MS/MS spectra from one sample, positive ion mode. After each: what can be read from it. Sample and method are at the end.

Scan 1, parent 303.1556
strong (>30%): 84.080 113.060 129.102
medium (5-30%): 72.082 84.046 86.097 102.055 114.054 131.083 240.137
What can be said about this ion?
By mass alone: 129.102 C6H13N2O+, 113.060 C6H9O2+, 102.055 C4H8NO2+, 86.097 C5H12N+, 84.080 C5H10N+, 72.082 C4H10N+. Possible markers: 84.080 (lysine or pipecolate immonium). Ranked ion formulas (unconfirmed): C13H23N2O6+ (score 0.27, explains 54%). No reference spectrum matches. RT = 1.0 min

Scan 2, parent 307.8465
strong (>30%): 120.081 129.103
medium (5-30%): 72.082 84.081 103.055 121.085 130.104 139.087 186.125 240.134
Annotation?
By mass alone: 103.055 C8H7+, 84.081 C5H10N+, 72.082 C4H10N+. Possible markers: 84.081 (lysine or pipecolate immonium). No confident formula. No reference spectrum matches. RT = 1.1 min

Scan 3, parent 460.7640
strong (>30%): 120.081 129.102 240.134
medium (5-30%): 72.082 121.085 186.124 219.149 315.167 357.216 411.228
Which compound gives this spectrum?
By mass alone: 129.102 C6H13N2O+, 120.081 C8H10N+. Possible markers: 120.081 (phenylalanine immonium). No confident formula. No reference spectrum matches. RT = 1.1 min

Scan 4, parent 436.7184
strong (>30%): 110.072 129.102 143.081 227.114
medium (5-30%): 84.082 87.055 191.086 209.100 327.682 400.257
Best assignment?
By mass alone: 143.081 C6H11N2O2+, 87.055 C3H7N2O+. No confident formula. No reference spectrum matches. RT = 1.2 min

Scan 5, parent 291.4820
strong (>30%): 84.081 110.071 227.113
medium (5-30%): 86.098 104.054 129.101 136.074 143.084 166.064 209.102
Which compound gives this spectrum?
By mass alone: 84.081 C5H10N+. Possible markers: 84.081 (lysine or pipecolate immonium). No confident formula. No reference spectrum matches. RT = 1.2 min

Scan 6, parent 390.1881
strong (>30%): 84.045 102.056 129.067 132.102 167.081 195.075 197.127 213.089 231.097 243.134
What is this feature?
Tentatively Glu-Glu-Ile, CCC(C)C(NC(=O)C(CCC(=O)O)NC(=O)C(N)CCC(=O)O)C(=O)O or a related isomer (C16H27N3O8, [M+H]+). Confidence 0.52. RT = 1.2 min.
Peak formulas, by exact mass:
  84.045 = C4H6NO+
  102.056 = C4H8NO2+
  129.067 = C5H9N2O2+
  132.102 = C6H14NO2+
  167.081 = C8H11N2O2+
  213.089 = C12H11N3O+•
  231.097 = C9H15N2O5+
  243.134 = C11H19N2O4+
Ranked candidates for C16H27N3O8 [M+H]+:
  Glu-Glu-Leu, CC(C)CC(NC(=O)C(CCC(=O)O)NC(=O)C(N)CCC(=O)O)C(=O)O, p=30%
  Glu-Glu-Ile, CCC(C)C(NC(=O)C(CCC(=O)O)NC(=O)C(N)CCC(=O)O)C(=O)O, p=8%
  none of these, p=62%

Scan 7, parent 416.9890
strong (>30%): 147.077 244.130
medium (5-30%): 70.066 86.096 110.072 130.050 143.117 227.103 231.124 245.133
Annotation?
By mass alone: 147.077 C5H11N2O3+, 130.050 C5H8NO3+, 86.096 C5H12N+. No confident formula. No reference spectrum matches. RT = 1.2 min

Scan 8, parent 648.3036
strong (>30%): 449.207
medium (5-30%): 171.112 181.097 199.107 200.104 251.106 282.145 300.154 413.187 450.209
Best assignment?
Ion C26H46N7O10S+, likely [M+H]+ of C26H45N7O10S; structure open. Confidence 0.88. RT = 1.3 min.
Peak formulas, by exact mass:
  171.112 = C8H15N2O2+
  181.097 = C9H13N2O2+
  199.107 = C9H15N2O3+
  200.104 = C8H14N3O3+
  300.154 = C17H22N3S+
  449.207 = C18H33N4O7S+
Ranked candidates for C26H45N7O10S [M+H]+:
  CSCCC(NC(=O)C(NC(=O)C(NC(=O)C1CCCN1C(=O)C(CCC(N)=O)NC(=O)C(C)N)C(C)O)C(C)O)C(=O)O (in silico), p=12%
  none of these, p=88%

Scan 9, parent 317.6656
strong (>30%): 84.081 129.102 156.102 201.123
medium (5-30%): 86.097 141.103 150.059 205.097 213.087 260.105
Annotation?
By mass alone: 86.097 C5H12N+, 84.081 C5H10N+. Possible markers: 86.097 (leucine or isoleucine immonium), 84.081 (lysine or pipecolate immonium). No confident formula. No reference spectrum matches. RT = 1.3 min

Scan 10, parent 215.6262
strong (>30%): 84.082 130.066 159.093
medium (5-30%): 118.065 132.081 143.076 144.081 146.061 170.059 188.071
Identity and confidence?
No confident formula. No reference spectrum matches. RT = 1.3 min

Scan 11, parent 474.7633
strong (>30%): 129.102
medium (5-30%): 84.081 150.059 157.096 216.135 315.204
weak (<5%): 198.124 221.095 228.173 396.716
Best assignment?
By mass alone: 129.102 C6H13N2O+, 84.081 C5H10N+. No confident formula. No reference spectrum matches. RT = 1.4 min

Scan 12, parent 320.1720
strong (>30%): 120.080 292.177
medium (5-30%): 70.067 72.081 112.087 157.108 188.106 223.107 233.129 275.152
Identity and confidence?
Mass differences fit CO to 292.177. By mass alone: 157.108 C6H13N4O+, 120.080 C8H10N+, 72.081 C4H10N+. Possible markers: 120.080 (phenylalanine immonium). Ranked ion formulas (unconfirmed): C15H22N5O3+ (score 0.21, explains 76%). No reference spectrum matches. RT = 1.5 min

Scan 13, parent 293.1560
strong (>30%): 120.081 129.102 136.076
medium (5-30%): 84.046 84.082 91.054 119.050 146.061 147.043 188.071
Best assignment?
By mass alone: 91.054 C7H7+. Possible markers: 91.054 (benzyl or tropylium). No confident formula. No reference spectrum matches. RT = 1.5 min

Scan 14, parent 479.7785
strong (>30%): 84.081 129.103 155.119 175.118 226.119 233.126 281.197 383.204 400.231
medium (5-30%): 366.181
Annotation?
By mass alone: 155.119 C8H15N2O+, 129.103 C6H13N2O+, 84.081 C5H10N+. Possible markers: 84.081 (lysine or pipecolate immonium). No confident formula. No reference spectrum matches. RT = 1.6 min

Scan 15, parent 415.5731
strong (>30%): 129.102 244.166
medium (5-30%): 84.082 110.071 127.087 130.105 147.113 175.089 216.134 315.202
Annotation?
By mass alone: 127.087 C6H11N2O+, 110.071 C5H8N3+, 84.082 C5H10N+. No confident formula. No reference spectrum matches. RT = 1.7 min

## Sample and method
Source given for the study: food metagenome
Mass spectrometer: maXis
Study design: A broad survey of food and beverage samples (plant, animal, fungal, complex foods and drinks) profiled by untargeted LC-MS/MS after a standard ethanol extraction. The design is a reference catalogue of many food types rather than a controlled intervention.
Sample: extract: ethanol-water (19:1); setting: solid material, frozen; material: Cheese_cow_soft_bloomy; method: C18 reverse phase UHPLC, ESI positive, Bruker maXis impact HD
Data set: GFOP - Food - Beverage - Data set 1
Repository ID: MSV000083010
